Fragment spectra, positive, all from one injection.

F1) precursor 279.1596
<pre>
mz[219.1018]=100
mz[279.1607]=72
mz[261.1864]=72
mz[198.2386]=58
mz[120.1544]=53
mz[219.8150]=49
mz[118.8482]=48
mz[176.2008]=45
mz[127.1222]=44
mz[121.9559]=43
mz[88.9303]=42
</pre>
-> The ion is C16H23O4+. This scan alone may not settle the call. Eluted at 0.3 min.

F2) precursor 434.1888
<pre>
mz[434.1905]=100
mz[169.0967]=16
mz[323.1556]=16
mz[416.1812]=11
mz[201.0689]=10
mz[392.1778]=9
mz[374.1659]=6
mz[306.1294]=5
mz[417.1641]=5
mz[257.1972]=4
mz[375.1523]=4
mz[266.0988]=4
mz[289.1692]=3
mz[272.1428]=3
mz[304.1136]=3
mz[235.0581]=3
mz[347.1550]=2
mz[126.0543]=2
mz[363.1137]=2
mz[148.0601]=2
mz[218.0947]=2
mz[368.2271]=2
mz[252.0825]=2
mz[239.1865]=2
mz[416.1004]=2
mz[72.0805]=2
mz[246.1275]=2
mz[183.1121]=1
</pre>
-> Losses from the precursor: C2H2O to 392.1778, C2H4O2 to 374.1659. By mass alone: 169.0967 C8H13N2O2+, 148.0601 C5H10NO4+, 126.0543 C6H8NO2+, 72.0805 C4H10N+. Formula: undetermined. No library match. Eluted at 1.0 min.

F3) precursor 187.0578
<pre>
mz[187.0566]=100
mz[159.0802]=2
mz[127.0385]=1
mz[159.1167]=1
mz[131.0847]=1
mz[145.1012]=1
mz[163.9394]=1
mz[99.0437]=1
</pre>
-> Likely inorganic or metal-containing ion. This scan alone may not settle the call. Estimated probability 0.78. Eluted at 0.9 min.

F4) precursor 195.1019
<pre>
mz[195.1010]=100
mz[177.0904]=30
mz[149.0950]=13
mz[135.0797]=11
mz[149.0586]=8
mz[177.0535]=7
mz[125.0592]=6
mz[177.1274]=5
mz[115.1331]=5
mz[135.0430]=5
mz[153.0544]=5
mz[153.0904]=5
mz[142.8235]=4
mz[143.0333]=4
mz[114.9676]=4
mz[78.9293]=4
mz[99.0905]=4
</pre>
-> C11H15O3+; most likely C11H14O3 as [M+H]+. No structure assigned. Estimated probability 0.84. Eluted at 0.1 min.
Annotated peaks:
- 195.1010 C11H15O3+ precursor
- 177.0904 C11H13O2+ (H2O lost)
- 153.0904 C9H13O2+ (C2H2O lost)
- 153.0544 C8H9O3+ (C3H6 lost)
- 149.0950 C10H13O+ (CH2O2 lost)
- 149.0586 C9H9O2+ (C2H6O lost)
- 135.0797 C9H11O+ (C2H4O2 lost)
- 135.0430 C8H7O2+ (C3H8O lost)
- 125.0592 C7H9O2+ (C4H6O lost)

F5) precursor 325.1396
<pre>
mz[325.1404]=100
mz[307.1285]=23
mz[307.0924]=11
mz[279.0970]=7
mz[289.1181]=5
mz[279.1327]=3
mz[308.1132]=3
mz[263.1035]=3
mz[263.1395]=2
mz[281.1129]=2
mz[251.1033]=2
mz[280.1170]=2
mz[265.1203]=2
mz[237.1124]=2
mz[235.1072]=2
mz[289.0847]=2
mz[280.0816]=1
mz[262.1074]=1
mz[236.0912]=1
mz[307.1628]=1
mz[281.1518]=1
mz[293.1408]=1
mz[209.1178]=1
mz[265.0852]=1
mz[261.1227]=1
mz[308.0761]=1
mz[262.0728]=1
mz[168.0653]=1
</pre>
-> C15H21N2O6+; most likely C15H20N2O6 as [M+H]+. No structure assigned. Estimated probability 0.78. Eluted at 1.3 min.
Annotated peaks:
- 325.1404 C15H21N2O6+ precursor
- 307.1285 C15H19N2O5+ (H2O lost)
- 289.1181 C15H17N2O4+ (2 H2O lost)
- 281.1129 C13H17N2O5+ (C2H4O lost)
- 280.1170 C14H18NO5+ (CH3NO lost)
- 280.0816 C13H14NO6+ (C2H7N lost)
- 279.1327 C14H19N2O4+ (CH2O2 lost)
- 279.0970 C13H15N2O5+ (C2H6O lost)
- 262.1074 C14H16NO4+ (CH5NO2 lost)
- 261.1227 C14H17N2O3+ (CH2O2 + H2O lost)
- 237.1124 C13H17O4+ (C2H4N2O2 lost)
- 236.0912 C12H14NO4+ (C3H7NO2 lost)
- 235.1072 C12H15N2O3+ (C3H6O3 lost)

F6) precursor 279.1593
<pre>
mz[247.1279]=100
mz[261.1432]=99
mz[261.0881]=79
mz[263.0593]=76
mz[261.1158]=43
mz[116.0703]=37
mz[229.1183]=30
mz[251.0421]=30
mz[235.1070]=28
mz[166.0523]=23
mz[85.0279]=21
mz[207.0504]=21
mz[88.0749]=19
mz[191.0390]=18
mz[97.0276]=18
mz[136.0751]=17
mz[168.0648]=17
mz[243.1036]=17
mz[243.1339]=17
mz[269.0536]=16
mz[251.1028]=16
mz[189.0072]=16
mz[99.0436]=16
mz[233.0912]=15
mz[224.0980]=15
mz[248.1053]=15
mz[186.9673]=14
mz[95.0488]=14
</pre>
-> By mass alone: 116.0703 C5H10NO2+, 99.0436 C5H7O2+, 97.0276 C5H5O2+, 95.0488 C6H7O+, 85.0279 C4H5O2+. Formula: undetermined. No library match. Eluted at 0.8 min.

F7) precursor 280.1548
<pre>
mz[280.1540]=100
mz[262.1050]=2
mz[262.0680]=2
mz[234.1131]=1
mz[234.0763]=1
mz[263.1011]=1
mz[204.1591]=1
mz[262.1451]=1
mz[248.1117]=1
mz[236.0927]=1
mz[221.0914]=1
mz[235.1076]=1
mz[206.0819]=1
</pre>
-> Ion formula probably C15H22NO4+. This scan alone may not settle the call. Eluted at 1.2 min.

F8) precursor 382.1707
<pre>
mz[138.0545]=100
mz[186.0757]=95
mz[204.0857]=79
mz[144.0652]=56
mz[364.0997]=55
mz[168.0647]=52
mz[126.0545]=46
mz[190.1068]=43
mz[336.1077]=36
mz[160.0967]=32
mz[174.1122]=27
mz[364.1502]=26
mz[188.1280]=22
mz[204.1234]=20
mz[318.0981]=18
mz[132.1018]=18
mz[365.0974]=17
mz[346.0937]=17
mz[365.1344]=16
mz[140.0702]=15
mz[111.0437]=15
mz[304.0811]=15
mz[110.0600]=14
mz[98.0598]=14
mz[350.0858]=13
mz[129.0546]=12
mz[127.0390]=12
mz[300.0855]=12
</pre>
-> C15H28NO10+; most likely C15H27NO10 as [M+H]+. No structure assigned. Estimated probability 0.78. Eluted at 1.0 min.
Annotated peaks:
- 204.1234 C9H18NO4+ (C6H10O6 lost)
- 204.0857 C8H14NO5+ (C7H14O5 lost)
- 190.1068 C8H16NO4+ (C7H12O6 lost)
- 188.1280 C9H18NO3+ (C6H10O7 lost)
- 186.0757 C8H12NO4+ (C7H16O6 lost)
- 174.1122 C8H16NO3+
- 168.0647 C8H10NO3+
- 160.0967 C7H14NO3+
- 144.0652 C6H10NO3+
- 140.0702 C7H10NO2+
- 138.0545 C7H8NO2+
- 132.1018 C6H14NO2+
- 129.0546 C6H9O3+
- 127.0390 C6H7O3+
- 126.0545 C6H8NO2+
- 111.0437 C6H7O2+
- 110.0600 C6H8NO+
- 98.0598 C5H8NO+
Possible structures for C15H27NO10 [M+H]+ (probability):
- alpha-Fucp-(1->3)-GlcpNAcOMe, COC1OC(CO)C(O)C(OC2OC(C)C(O)C(O)C2O)C1NC(C)=O: 0.10
- COC1OC(CO)C(OC2OC(C)C(O)C(O)C2O)C(O)C1NC(C)=O: 0.04
- not listed: 0.86

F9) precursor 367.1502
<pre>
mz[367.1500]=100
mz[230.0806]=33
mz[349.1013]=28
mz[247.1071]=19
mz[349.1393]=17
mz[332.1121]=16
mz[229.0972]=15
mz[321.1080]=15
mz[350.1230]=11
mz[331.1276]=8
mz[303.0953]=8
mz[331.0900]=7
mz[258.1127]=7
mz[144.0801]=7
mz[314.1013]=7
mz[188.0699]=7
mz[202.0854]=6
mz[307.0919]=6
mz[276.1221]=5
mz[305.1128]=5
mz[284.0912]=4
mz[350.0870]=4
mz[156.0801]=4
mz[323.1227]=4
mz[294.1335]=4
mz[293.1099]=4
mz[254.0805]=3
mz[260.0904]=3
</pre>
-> [M+H]+ of C17H22N2O7; best candidate, uncertain: Tryptophan 2-C-mannoside, NC(Cc1c(C2OC(CO)C(O)C(O)C2O)[nH]c2ccccc12)C(=O)O. Estimated probability 0.59. Eluted at 1.2 min.
Annotated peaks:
- 367.1500 C17H23N2O7+ precursor
- 350.1230 C17H20NO7+ (NH3 lost)
- 349.1393 C17H21N2O6+ (H2O lost)
- 332.1121 C17H18NO6+ (H2O + NH3 lost)
- 331.1276 C17H19N2O5+ (2 H2O lost)
- 323.1227 C15H19N2O6+ (C2H4O lost)
- 321.1080 C15H17N2O6+ (C2H6O lost)
- 314.1013 C17H16NO5+ (2 H2O + NH3 lost)
- 307.0919 C14H15N2O6+ (C3H8O lost)
- 305.1128 C15H17N2O5+ (C2H6O2 lost)
- 294.1335 C15H20NO5+ (C2H3NO2 lost)
- 284.0912 C16H14NO4+ (CH9NO3 lost)
- 276.1221 C15H18NO4+ (C2H5NO3 lost)
- 260.0904 C14H14NO4+ (C3H9NO3 lost)
- 258.1127 C15H16NO3+ (C2H7NO4 lost)
- 254.0805 C15H12NO3+ (C2H11NO4 lost)
- 247.1071 C13H15N2O3+ (C4H8O4 lost)
- 230.0806 C13H12NO3+ (C4H11NO4 lost)
- 229.0972 C13H13N2O2+ (C4H10O5 lost)
- 202.0854 C12H12NO2+ (C5H11NO5 lost)
- 188.0699 C11H10NO2+ (C6H13NO5 lost)
- 156.0801 C11H10N+
- 144.0801 C10H10N+
Possible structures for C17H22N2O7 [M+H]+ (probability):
- Tryptophan 2-C-mannoside, NC(Cc1c(C2OC(CO)C(O)C(O)C2O)[nH]c2ccccc12)C(=O)O: 0.59
- O=C(O)C1Cc2c([nH]c3ccccc23)C(C(O)C(O)C(O)C(O)CO)N1: 0.10
- 1-beta-D-Glucopyranosyl-L-tryptophan, NC(Cc1cn(C2OC(CO)C(O)C(O)C2O)c2ccccc12)C(=O)O: 0.06
- not listed: 0.25

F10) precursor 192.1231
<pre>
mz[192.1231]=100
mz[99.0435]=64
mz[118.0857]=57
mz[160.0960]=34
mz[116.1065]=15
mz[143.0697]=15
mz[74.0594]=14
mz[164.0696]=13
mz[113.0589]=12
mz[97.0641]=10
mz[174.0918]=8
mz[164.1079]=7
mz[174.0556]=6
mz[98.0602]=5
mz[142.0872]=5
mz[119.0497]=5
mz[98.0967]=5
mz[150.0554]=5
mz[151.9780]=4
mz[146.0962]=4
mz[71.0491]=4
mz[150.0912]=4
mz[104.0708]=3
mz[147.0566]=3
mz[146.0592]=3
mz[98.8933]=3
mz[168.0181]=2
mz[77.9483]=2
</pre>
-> C8H18NO4+; most likely C8H17NO4 as [M+H]+. No structure assigned. Estimated probability 0.82. Eluted at 0.9 min.
Annotated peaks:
- 192.1231 C8H18NO4+ precursor
- 160.0960 C7H14NO3+ (CH4O lost)
- 143.0697 C7H11O3+ (CH7NO lost)
- 118.0857 C5H12NO2+ (C3H6O2 lost)
- 116.1065 C6H14NO+ (C2H4O3 lost)
- 113.0589 C6H9O2+ (C2H9NO2 lost)
- 104.0708 C4H10NO2+ (C4H8O2 lost)
- 99.0435 C5H7O2+ (C3H11NO2 lost)
- 98.0967 C6H12N+ (C2H6O4 lost)
- 98.0602 C5H8NO+ (C3H10O3 lost)
- 97.0641 C6H9O+ (C2H9NO3 lost)
- 74.0594 C3H8NO+ (C5H10O3 lost)
- 71.0491 C4H7O+ (C4H11NO3 lost)

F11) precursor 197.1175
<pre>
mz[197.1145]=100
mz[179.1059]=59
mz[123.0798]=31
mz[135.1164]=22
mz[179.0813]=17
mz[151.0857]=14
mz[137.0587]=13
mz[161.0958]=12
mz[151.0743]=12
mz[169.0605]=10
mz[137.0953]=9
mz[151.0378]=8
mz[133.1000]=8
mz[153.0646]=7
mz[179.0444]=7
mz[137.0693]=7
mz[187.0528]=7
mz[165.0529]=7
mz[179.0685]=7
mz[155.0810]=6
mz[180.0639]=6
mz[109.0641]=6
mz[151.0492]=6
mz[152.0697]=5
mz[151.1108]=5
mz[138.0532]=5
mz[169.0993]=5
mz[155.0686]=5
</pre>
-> Losses from the precursor: H2O to 179.1059, 2 H2O to 161.0958, C2H6O to 151.0743, C2H4O2 to 137.0953. Tentative formulas, best first: C11H17O3+ (score 0.92, explains 36%). Top candidate: [M+H]+ of C11H16O3. Assuming C11H17O3+: fragments: 179.1059 C11H15O2+, 161.0958 C11H13O+, 151.1108 C10H15O+, 151.0743 C9H11O2+, 137.0953 C9H13O+, 137.0587 C8H9O2+, 135.1164 C10H15+, 133.1000 C10H13+, 123.0798 C8H11O+, 109.0641 C7H9O+. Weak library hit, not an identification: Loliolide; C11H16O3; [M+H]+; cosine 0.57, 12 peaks. Eluted at 0.8 min.

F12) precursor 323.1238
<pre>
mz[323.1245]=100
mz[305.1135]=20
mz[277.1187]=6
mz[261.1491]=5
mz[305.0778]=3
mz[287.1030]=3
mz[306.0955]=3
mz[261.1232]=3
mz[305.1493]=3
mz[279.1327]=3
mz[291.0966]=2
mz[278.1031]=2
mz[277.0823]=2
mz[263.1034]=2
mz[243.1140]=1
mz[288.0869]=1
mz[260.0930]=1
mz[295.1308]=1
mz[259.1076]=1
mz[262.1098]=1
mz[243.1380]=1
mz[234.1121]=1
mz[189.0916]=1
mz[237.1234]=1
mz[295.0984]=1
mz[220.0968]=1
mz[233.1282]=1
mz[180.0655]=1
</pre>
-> The ion is C15H19N2O6+. Eluted at 1.5 min.

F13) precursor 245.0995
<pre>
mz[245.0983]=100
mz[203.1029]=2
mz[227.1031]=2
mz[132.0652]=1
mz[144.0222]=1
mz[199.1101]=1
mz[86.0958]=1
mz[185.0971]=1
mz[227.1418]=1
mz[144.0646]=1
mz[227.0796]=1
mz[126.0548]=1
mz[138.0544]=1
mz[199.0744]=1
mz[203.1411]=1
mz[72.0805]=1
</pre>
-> By mass alone: 138.0544 C7H8NO2+, 126.0548 C6H8NO2+, 86.0958 C5H12N+, 72.0805 C4H10N+. Formula: undetermined. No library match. Eluted at 0.9 min.

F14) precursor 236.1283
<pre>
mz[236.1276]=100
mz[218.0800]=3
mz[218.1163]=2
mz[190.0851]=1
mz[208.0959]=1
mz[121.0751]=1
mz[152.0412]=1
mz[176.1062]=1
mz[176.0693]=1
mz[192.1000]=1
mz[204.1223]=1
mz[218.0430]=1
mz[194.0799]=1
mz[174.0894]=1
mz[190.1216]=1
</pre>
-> Ion formula probably C13H18NO3+. Eluted at 1.2 min.

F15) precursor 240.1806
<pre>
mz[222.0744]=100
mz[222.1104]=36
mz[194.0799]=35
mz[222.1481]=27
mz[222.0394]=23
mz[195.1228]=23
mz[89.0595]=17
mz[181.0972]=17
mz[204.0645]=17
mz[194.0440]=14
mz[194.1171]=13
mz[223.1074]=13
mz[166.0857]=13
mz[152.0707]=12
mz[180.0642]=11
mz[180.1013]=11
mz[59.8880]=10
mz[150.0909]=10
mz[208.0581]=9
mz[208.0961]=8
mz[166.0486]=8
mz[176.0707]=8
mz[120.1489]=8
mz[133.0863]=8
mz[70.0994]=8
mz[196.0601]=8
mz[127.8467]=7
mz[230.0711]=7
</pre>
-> The ion is C10H26NO5+. This scan alone may not settle the call. Eluted at 1.1 min.

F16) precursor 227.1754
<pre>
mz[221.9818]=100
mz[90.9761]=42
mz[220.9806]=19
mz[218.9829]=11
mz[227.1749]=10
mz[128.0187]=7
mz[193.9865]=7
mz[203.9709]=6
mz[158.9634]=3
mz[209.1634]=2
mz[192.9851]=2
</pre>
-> The ion is C12H23N2O2+. This scan alone may not settle the call. Some main peaks are unassigned, so the spectrum may be mixed. Eluted at 0.6 min.

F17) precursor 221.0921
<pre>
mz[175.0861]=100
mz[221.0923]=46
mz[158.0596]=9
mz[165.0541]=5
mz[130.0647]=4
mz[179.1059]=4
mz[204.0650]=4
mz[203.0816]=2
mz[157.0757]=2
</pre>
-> [M+H]+ of C11H12N2O3; best candidate, uncertain: Oxindolylalanine, NC(CC1C(=O)Nc2ccccc21)C(=O)O. Estimated probability 0.63. Eluted at 1.4 min.
Annotated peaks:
- 221.0923 C11H13N2O3+ precursor
- 175.0861 C10H11N2O+ (CH2O2 lost)
- 165.0541 C9H9O3+ (C2H4N2 lost)
- 158.0596 C10H8NO+ (CH5NO2 lost)
- 130.0647 C9H8N+ (C2H5NO3 lost)
Possible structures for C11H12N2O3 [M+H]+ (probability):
- Oxindolylalanine, NC(CC1C(=O)Nc2ccccc21)C(=O)O: 0.63
- O=C(O)C1CC2c3ccccc3NOC2N1: 0.04
- 2-(3-amino-2-oxo-3,4-dihydro-1H-quinolin-4-yl)acetic acid, NC1C(=O)Nc2ccccc2C1CC(=O)O: 0.04
- O=C(O)C1CC2(O)c3ccccc3NC2N1: 0.03
- not listed: 0.26

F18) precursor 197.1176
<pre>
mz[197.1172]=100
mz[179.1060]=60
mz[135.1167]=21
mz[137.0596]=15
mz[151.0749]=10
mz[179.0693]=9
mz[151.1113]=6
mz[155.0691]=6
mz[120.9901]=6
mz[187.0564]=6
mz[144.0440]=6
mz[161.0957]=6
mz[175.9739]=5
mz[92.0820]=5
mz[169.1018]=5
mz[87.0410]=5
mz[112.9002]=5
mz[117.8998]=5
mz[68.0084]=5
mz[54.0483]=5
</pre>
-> [M+H]+ of C11H16O3; best candidate, uncertain: Loliolide, CC1(C)CC(O)CC2(C)OC(=O)C=C12. This scan alone may not settle the call. Estimated probability 0.63. Eluted at 0.4 min.
Annotated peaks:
- 197.1172 C11H17O3+ precursor
- 179.1060 C11H15O2+ (H2O lost)
- 161.0957 C11H13O+ (2 H2O lost)
- 155.0691 C8H11O3+ (C3H6 lost)
- 151.1113 C10H15O+ (CH2O2 lost)
- 151.0749 C9H11O2+ (C2H6O lost)
- 137.0596 C8H9O2+ (C3H8O lost)
- 135.1167 C10H15+ (CH2O3 lost)
Possible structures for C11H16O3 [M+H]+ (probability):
- Loliolide, CC1(C)CC(O)CC2(C)OC(=O)C=C12: 0.63
- not listed: 0.37

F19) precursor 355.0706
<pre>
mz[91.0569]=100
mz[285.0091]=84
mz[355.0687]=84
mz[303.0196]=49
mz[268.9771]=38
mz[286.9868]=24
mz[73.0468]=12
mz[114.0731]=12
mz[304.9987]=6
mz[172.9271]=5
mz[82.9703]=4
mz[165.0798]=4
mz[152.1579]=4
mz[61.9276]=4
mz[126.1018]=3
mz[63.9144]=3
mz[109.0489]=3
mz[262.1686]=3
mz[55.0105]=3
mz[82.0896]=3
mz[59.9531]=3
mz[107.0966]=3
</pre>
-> Likely siloxane background ion. This scan alone may not settle the call. Estimated probability 0.93. Eluted at 0.3 min.

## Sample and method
Source given for the study: environmental samples
Acquired on: LTQ Orbitrap Elite
Material: seawater or river water
Setting: surf zone
Latitude and longitude as deposited: 32.58 N, 117.13 W
Extract: PPL solid-phase extraction
Method: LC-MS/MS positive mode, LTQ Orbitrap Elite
Site: Imperial Beach
Title: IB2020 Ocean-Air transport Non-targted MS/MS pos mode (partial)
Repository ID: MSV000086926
